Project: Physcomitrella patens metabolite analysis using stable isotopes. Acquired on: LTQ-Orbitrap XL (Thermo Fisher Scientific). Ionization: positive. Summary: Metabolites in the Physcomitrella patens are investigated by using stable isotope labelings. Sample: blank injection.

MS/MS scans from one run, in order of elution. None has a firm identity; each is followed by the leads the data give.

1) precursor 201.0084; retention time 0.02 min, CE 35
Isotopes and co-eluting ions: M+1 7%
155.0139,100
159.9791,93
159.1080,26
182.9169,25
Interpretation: Likely inorganic or metal-containing ion. A better scan would help confirm this. Confidence 0.78.

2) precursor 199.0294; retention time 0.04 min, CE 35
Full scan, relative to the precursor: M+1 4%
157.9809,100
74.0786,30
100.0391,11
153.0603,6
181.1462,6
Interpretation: Likely inorganic or metal-containing ion. A better scan would help confirm this. Confidence 0.78.

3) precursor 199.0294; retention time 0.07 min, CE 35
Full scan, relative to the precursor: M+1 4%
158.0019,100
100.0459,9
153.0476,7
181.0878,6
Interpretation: Likely inorganic or metal-containing ion. A better scan would help confirm this. Confidence 0.78.

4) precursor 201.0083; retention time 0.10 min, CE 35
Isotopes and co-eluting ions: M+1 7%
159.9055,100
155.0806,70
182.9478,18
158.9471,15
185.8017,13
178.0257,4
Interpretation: Likely inorganic or metal-containing ion. A better scan would help confirm this. Confidence 0.78.

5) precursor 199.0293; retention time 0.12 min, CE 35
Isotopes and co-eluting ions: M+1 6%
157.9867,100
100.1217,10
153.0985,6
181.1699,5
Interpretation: Likely inorganic or metal-containing ion. A better scan would help confirm this. Confidence 0.78.

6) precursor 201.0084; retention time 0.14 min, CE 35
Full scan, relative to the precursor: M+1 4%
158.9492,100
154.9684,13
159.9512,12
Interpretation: Likely inorganic or metal-containing ion. Confidence 0.65.

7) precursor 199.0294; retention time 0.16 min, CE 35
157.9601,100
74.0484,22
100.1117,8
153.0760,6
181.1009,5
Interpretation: Likely inorganic or metal-containing ion. A better scan would help confirm this. Confidence 0.78. The spectrum may be mixed.

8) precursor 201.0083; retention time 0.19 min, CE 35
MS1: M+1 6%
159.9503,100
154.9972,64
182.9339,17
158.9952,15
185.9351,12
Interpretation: Likely inorganic or metal-containing ion. A better scan would help confirm this. Confidence 0.78.

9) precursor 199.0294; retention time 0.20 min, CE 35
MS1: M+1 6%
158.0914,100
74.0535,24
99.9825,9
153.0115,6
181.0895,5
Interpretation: Likely inorganic or metal-containing ion. A better scan would help confirm this. Confidence 0.78.

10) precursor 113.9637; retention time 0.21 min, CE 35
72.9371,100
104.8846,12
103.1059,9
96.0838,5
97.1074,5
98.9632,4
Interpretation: Likely inorganic or metal-containing ion. Confidence 0.65.

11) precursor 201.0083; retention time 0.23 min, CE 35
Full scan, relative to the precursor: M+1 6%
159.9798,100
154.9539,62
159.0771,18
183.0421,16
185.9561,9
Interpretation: Likely inorganic or metal-containing ion. Confidence 0.80.

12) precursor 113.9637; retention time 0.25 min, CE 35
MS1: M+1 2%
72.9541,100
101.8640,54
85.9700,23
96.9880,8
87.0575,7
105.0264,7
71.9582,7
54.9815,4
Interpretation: Likely inorganic or metal-containing ion. Confidence 0.65.

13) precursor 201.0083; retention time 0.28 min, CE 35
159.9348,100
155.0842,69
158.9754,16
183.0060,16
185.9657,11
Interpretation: Likely inorganic or metal-containing ion. A better scan would help confirm this. Confidence 0.78. The spectrum may be mixed.

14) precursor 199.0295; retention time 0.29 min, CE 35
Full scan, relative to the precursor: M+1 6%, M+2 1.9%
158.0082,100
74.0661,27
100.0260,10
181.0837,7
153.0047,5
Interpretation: Likely inorganic or metal-containing ion. A better scan would help confirm this. Confidence 0.78.

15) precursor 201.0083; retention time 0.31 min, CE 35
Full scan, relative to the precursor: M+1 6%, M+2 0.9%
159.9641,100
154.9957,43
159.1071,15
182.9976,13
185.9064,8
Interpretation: Likely inorganic or metal-containing ion. A better scan would help confirm this. Confidence 0.78.

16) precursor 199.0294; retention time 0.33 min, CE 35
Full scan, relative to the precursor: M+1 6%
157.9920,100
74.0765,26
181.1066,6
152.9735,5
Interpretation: Likely inorganic or metal-containing ion. A better scan would help confirm this. Confidence 0.78.

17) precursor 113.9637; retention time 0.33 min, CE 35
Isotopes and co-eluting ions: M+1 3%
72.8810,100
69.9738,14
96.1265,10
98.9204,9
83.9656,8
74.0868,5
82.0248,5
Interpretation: Likely inorganic or metal-containing ion. Confidence 0.65.

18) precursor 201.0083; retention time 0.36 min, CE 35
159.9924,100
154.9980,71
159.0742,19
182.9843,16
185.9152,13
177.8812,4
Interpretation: Likely inorganic or metal-containing ion. A better scan would help confirm this. Confidence 0.78. The spectrum may be mixed.

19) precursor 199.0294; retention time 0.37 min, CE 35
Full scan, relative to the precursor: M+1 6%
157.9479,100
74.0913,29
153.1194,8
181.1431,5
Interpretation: Likely inorganic or metal-containing ion. A better scan would help confirm this. Confidence 0.78.

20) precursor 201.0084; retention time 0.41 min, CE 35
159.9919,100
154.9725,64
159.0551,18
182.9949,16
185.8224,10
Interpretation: Likely inorganic or metal-containing ion. A better scan would help confirm this. Confidence 0.78. The spectrum may be mixed.

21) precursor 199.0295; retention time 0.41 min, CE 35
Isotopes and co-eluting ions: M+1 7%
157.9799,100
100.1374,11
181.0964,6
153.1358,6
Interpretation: Likely inorganic or metal-containing ion. A better scan would help confirm this. Confidence 0.78.

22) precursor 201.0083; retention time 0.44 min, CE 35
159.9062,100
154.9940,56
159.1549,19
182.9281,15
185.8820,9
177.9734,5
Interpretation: Likely inorganic or metal-containing ion. A better scan would help confirm this. Confidence 0.78. The spectrum may be mixed.
